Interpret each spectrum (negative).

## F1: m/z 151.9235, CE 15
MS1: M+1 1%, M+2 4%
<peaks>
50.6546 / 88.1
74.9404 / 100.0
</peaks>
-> Reads as inorganic or metal-containing ion. A better scan would help confirm this. Estimated probability 0.74. Elutes at 14.0 min.

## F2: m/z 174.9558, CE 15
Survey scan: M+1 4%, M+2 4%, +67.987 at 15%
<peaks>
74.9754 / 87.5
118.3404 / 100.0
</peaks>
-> Reads as inorganic or metal-containing ion. A better scan would help confirm this. Estimated probability 0.78. Elutes at 14.0 min.

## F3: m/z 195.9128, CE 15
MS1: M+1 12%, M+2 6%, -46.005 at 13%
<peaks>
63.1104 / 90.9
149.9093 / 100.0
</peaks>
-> Reads as inorganic or metal-containing ion. A better scan would help confirm this. Estimated probability 0.78. Elutes at 14.1 min.

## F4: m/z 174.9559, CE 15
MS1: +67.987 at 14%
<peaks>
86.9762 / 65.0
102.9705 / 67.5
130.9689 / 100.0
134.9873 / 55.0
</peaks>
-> Reads as inorganic or metal-containing ion. A better scan would help confirm this. Estimated probability 0.77. Elutes at 14.2 min.

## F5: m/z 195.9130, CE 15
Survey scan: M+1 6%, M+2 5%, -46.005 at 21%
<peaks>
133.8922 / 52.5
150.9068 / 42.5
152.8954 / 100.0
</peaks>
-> Ion formula probably C5HCl3NO-. Some main peaks are unassigned, so the spectrum may be mixed. Elutes at 14.2 min.

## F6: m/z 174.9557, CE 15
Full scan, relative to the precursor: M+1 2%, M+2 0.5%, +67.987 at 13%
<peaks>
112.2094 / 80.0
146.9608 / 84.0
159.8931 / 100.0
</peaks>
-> Reads as inorganic or metal-containing ion. A better scan would help confirm this. Estimated probability 0.78. Elutes at 14.3 min.

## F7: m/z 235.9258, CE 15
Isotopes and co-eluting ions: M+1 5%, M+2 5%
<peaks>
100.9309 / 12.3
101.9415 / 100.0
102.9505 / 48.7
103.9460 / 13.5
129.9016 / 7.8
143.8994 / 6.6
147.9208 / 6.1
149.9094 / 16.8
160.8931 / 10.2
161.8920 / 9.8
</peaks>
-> Reads as inorganic or metal-containing ion. Estimated probability 0.80. Elutes at 14.3 min.

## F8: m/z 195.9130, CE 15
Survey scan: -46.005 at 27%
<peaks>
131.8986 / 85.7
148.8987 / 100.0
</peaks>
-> Ion formula probably C5HCl3NO-. A better scan would help confirm this. Some main peaks are unassigned, so the spectrum may be mixed. Elutes at 14.4 min.

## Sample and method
Instrument: Waters SYNAPT G2-S
